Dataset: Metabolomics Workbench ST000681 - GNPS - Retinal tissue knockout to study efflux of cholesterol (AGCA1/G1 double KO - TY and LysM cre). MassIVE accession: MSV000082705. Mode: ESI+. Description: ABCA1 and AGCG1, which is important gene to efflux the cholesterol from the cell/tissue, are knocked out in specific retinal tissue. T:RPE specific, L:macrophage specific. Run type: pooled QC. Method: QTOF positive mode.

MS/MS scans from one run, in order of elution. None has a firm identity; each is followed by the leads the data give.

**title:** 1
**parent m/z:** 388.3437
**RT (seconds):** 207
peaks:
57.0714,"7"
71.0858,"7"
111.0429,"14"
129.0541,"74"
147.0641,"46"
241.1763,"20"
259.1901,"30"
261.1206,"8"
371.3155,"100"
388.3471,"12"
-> Best ion formula, uncertain: C22H46NO4+. This ion alone may not settle the call. (p = 0.63).
Assigned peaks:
- 371.3155 C22H43O4+ (NH3 lost)
- 259.1901 C14H27O4+ (C8H19N lost)
- 147.0641 C6H11O4+
- 129.0541 C6H9O3+
- 71.0858 C5H11+

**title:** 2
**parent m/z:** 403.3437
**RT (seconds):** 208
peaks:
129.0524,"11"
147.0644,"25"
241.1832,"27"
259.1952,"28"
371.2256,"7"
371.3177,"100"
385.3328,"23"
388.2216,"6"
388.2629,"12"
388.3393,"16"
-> Mass differences fit H2O to 385.3328, CH4O to 371.3177. Ranked ion formulas (unconfirmed): C24H43N4O+ (score 0.21, explains 35%).

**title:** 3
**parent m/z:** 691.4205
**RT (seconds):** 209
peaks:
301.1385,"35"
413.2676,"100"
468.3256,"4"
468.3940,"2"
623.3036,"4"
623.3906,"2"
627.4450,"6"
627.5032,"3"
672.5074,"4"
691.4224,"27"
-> C40H60NaO8+; most likely C40H60O8 as [M+Na]+. No structure assigned. This scan alone may not settle the call. (p = 0.78)

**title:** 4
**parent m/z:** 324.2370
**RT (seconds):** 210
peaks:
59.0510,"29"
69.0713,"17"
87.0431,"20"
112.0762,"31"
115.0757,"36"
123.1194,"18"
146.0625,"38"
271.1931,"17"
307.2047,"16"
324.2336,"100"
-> Small ions: 115.0757 C6H11O2+, 112.0762 C6H10NO+, 87.0431 C4H7O2+.

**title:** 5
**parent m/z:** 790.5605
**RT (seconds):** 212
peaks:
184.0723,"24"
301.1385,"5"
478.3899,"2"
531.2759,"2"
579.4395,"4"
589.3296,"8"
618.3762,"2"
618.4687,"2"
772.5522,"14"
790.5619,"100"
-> Best ion formula, uncertain: C42H81NO10P+.

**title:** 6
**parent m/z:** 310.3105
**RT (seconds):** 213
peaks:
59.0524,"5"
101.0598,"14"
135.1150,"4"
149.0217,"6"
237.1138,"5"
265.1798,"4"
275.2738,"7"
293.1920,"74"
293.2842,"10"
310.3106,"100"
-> Best ion formula, uncertain: C20H40NO+. This spectrum alone may not be enough to confirm it.

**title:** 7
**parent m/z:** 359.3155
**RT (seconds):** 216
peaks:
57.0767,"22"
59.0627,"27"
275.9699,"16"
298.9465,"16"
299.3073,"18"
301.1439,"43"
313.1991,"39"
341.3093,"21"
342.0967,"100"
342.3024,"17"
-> Composition C21H43O4+; not identified further. This scan alone may not settle the call.

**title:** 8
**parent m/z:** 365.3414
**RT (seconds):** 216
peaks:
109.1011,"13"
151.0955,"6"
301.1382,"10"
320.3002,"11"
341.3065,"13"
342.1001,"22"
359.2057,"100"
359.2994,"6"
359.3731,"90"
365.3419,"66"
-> Best ion formula, uncertain: C24H45O2+. This ion alone may not settle the call. Much of the strong signal is not assigned to this ion.

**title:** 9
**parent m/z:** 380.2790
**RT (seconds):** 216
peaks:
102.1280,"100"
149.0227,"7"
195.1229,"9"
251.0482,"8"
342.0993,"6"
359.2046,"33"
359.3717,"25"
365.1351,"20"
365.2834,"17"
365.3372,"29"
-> Best ion formula, uncertain: C22H38NO4+.

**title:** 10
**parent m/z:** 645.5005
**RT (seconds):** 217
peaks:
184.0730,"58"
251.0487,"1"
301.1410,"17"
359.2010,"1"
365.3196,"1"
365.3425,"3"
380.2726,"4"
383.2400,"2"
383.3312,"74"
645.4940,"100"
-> Best ion formula, uncertain: C35H70N2O6P+. This scan alone may not settle the call. (p = 0.53).
Assigned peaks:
- 645.4940 precursor
- 365.3425 C24H45O2+
- 184.0730 C5H15NO4P+

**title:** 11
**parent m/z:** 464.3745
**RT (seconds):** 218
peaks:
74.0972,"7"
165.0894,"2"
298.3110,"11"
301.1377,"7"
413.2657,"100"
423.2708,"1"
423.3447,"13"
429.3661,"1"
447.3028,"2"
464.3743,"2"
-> Best ion formula, uncertain: C28H50NO4+. This scan alone may not settle the call. Much of the strong signal is not assigned to this ion.

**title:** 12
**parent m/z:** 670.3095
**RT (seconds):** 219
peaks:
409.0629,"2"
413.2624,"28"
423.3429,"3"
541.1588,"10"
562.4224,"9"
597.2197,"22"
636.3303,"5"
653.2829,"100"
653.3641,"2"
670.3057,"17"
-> Mass differences fit NH3 to 653.2829.

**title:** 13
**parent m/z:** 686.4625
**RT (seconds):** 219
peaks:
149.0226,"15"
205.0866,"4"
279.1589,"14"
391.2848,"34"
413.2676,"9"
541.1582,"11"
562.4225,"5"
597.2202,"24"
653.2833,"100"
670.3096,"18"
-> Best ion formula, uncertain: C40H64NO8+. This ion alone may not settle the call. Much of the strong signal is not assigned to this ion.

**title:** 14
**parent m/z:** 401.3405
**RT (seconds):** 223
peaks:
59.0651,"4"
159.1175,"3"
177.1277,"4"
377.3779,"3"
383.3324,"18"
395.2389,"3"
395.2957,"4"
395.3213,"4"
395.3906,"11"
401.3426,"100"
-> Composition C27H45O2+; not identified further.

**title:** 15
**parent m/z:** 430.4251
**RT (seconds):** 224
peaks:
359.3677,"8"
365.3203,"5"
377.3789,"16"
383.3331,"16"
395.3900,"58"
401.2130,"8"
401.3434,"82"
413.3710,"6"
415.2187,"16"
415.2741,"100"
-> Best ion formula, uncertain: C26H56NO3+. Much of the strong signal is not assigned to this ion.

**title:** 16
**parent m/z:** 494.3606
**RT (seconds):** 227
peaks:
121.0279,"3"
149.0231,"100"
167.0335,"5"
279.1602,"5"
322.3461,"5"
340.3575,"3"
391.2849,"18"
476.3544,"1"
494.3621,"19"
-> Likely the lipid LPE O-20:1 (C25H52NO6P, [M+H]+). This scan alone may not settle the call. (p = 0.71).
Assigned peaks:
- 494.3621 precursor
- 322.3461 C22H44N+ (C3H9O6P lost)
- 149.0231 C8H5O3+

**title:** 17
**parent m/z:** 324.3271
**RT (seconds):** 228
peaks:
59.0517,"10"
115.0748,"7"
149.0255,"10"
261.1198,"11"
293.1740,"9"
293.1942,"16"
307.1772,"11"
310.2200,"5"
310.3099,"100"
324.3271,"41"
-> Ranked ion formulas (unconfirmed): C21H42NO+ (score 0.22, explains 28%).

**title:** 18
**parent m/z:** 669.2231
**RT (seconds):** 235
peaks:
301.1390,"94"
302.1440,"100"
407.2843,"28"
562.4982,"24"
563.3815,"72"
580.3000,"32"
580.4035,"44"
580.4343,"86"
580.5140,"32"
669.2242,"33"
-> Reads as siloxane background ion. This scan alone may not settle the call. (p = 0.93)

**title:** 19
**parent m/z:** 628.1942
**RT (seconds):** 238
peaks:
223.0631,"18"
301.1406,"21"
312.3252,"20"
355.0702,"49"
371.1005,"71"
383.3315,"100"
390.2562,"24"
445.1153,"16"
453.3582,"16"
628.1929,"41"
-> Reads as siloxane background ion. This scan alone may not settle the call. (p = 0.93)

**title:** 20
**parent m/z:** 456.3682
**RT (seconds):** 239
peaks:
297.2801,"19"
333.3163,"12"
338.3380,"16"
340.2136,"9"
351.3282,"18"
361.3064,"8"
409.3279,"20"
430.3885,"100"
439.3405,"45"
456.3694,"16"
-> Composition C26H50NO5+; not identified further. This scan alone may not settle the call.

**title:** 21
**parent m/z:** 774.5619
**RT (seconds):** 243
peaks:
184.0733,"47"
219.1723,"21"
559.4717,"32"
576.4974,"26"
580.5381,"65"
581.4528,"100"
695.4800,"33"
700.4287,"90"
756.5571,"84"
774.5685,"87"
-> Tentatively the lipid PC 34:2;O (C42H80NO9P, [M+H]+). This scan alone may not settle the call. (p = 0.68).
Assigned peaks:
- 774.5685 precursor
- 756.5571 C42H79NO8P+ (H2O lost)
- 581.4528 C31H66O7P+ (C11H15NO2 lost)
- 576.4974 C36H66NO4+ (C6H15O5P lost)
- 559.4717 C36H63O4+
- 184.0733 C5H15NO4P+

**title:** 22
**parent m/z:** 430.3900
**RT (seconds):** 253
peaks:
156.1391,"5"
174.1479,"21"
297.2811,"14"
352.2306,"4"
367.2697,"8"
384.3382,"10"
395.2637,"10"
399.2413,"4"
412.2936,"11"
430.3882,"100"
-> Best ion formula, uncertain: C25H52NO4+.

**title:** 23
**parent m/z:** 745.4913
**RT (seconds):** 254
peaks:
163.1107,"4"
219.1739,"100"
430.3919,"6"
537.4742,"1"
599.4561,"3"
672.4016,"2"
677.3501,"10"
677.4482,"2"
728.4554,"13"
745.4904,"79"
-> [M+NH4]+ of C44H61N3O6; best candidate, uncertain: CC(C)(C)c1cc(Cn2c(=O)n(Cc3cc(C(C)(C)C)c(O)c(C(C)(C)C)c3)c(=O)n(Cc3cc(C(C)(C)C)c(O)c(C(C)(C)C)c3)c2=O)ccc1O. (p = 0.66).
Structure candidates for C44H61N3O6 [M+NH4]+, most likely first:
- CC(C)(C)c1cc(Cn2c(=O)n(Cc3cc(C(C)(C)C)c(O)c(C(C)(C)C)c3)c(=O)n(Cc3cc(C(C)(C)C)c(O)c(C(C)(C)C)c3)c2=O)ccc1O (66%)
- other (34%)
Assigned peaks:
- 745.4904 precursor
- 219.1739 C15H23O+
- 163.1107 C11H15O+

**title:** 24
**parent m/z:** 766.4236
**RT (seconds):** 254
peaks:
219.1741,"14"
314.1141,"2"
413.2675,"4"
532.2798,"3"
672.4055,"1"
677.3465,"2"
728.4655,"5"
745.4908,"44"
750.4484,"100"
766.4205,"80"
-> Best ion formula, uncertain: C44H61KN3O6+. This ion alone may not settle the call. Much of the strong signal is not assigned to this ion.

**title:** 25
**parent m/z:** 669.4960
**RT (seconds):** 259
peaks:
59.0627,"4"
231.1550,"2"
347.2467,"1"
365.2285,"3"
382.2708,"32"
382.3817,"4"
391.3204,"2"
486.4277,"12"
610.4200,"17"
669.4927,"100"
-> Likely the lipid SM 30:1;O2 (C35H71N2O6P, [M+Na]+). (p = 0.71).
Assigned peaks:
- 669.4927 precursor
- 610.4200 C32H62NNaO6P+ (C3H9N lost)
- 382.2708 C18H41NO5P+

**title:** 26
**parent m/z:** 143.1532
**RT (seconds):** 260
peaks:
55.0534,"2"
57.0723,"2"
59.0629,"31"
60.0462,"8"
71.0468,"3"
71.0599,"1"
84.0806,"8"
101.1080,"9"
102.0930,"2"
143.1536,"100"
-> C8H19N2+; most likely C8H18N2 as [M+H]+. No structure assigned.

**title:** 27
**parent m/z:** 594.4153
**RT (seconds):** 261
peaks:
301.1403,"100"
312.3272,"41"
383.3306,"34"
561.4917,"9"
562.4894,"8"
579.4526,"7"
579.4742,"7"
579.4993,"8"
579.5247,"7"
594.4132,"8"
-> Ranked ion formulas (unconfirmed): C30H61NO8P+ (score 0.11, explains 50%).

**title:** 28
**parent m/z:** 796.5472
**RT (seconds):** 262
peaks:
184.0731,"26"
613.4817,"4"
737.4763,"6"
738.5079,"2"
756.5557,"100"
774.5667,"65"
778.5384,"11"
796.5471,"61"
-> Best ion formula, uncertain: C44H79NO9P+. This scan alone may not settle the call. (p = 0.67).
Assigned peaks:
- 796.5471 precursor
- 778.5384 C44H77NO8P+ (H2O lost)
- 737.4763 C41H70O9P+ (C3H9N lost)
- 184.0731 C5H15NO4P+

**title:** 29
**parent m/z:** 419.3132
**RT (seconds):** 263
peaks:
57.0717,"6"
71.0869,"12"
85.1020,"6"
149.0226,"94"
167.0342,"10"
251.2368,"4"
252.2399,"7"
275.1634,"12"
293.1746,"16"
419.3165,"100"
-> [M+H]+ of C26H42O4; probably Diisononyl phthalate, CC(C)CCCCCCOC(=O)c1ccccc1C(=O)OCCCCCCC(C)C or a near isomer. (p = 0.74).
Structure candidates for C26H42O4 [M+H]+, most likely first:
- Diisononyl phthalate, CC(C)CCCCCCOC(=O)c1ccccc1C(=O)OCCCCCCC(C)C (74%)
- Bis(3,5,5-trimethylhexyl) phthalate, CC(CCOC(=O)c1ccccc1C(=O)OCCC(C)CC(C)(C)C)CC(C)(C)C (8%)
- other (18%)
Assigned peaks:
- 419.3165 precursor
- 293.1746 C17H25O4+ (C9H18 lost)
- 275.1634 C17H23O3+ (C9H20O lost)
- 167.0342 C8H7O4+
- 149.0226 C8H5O3+
- 85.1020 C6H13+

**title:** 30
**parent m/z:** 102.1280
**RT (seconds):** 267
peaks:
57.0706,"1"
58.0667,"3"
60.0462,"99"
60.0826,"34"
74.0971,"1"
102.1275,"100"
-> Best ion formula, uncertain: C6H16N+. Much of the strong signal is not assigned to this ion.
